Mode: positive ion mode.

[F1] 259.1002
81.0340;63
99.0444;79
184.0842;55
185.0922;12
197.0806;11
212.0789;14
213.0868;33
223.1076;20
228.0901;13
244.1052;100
Small ions: 99.0444 C5H7O2+, 81.0340 C5H5O+. Retention 40 s.

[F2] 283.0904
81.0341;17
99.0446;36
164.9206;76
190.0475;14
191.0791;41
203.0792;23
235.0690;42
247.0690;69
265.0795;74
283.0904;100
Ion C10H16N2NaO6+, likely [M+Na]+ of C10H16N2O6; structure open. This ion alone may not settle the call. Retention 41 s.
Peak formulas, by exact mass: 81.0341 = C5H5O+; 99.0446 = C5H7O2+; 190.0475 = C8H9NNaO3+ loss of C2H7NO3; 191.0791 = C8H12N2NaO2+ loss of C2H4O4; 203.0792 = C9H12N2NaO2+ loss of CH4O4; 235.0690 = C9H12N2NaO4+ loss of CH4O2; 265.0795 = C10H14N2NaO5+ loss of H2O; 283.0904 = C10H16N2NaO6+ precursor

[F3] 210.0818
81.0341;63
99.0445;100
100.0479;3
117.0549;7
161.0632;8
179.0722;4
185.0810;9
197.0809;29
Unknown. Retention 41 s.

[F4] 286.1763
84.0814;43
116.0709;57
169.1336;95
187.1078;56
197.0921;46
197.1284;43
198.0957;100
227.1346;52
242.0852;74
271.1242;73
Ion C13H24N3O4+, likely [M+H]+ of C13H23N3O4; structure open. Retention 41 s.
Peak formulas, by exact mass: 84.0814 = C5H10N+; 116.0709 = C5H10NO2+; 169.1336 = C9H17N2O+; 187.1078 = C8H15N2O3+ loss of C5H9NO; 197.0921 = C9H13N2O3+ loss of C4H11NO; 197.1284 = C10H17N2O2+ loss of C3H7NO2

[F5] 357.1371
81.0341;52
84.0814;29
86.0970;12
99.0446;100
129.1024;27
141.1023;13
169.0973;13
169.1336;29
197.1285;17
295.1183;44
Small ions: 169.0973 C8H13N2O2+, 141.1023 C7H13N2O+, 99.0446 C5H7O2+, 86.0970 C5H12N+, 84.0814 C5H10N+, 81.0341 C5H5O+. Often a marker: 84.0814 (lysine or pipecolate immonium); isomers are possible. Retention 42 s.

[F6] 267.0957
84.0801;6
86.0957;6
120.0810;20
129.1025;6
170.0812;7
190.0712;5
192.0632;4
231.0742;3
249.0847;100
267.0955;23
Tentative composition C10H16N2NaO5+. Retention 42 s.
Peak formulas, by exact mass: 84.0801 = C5H10N+; 86.0957 = C5H12N+; 170.0812 = C8H12NO3+ loss of C2H4NNaO2; 190.0712 = C7H12NO5+ loss of C3H4NNa; 192.0632 = C8H11NNaO3+ loss of C2H5NO2; 249.0847 = C10H14N2NaO4+ loss of H2O; 267.0955 = C10H16N2NaO5+ precursor
Chance of each structure for C10H16N2O5 [M+Na]+: Palythine, COC1=C(NCC(=O)O)CC(O)(CO)CC1=N: 0.16; other: 0.84

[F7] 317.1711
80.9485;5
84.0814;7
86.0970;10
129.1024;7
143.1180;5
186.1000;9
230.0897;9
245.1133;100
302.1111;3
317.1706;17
Tentative composition C14H25N2O6+. Likely class: Carboxylic acids and derivatives. Retention 43 s.
Peak formulas, by exact mass: 84.0814 = C5H10N+; 86.0970 = C5H12N+; 143.1180 = C7H15N2O+; 245.1133 = C10H17N2O5+ loss of C4H8O; 317.1706 = C14H25N2O6+ precursor

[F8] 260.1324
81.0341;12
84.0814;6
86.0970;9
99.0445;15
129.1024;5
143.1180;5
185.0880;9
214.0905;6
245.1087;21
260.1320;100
Ion C11H19N2O5+, likely [M+H]+ of C11H18N2O5; structure open. What was isolated is the M+1 isotope of that ion. Retention 44 s.

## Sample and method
Source given for the study: Lingulodinium
Mass spectrometer: Q Exactive
Sample metadata: method: positive mode; material: seawater dissolved organic matter (PPL extracted); setting: coastal pier, red tide bloom
Project: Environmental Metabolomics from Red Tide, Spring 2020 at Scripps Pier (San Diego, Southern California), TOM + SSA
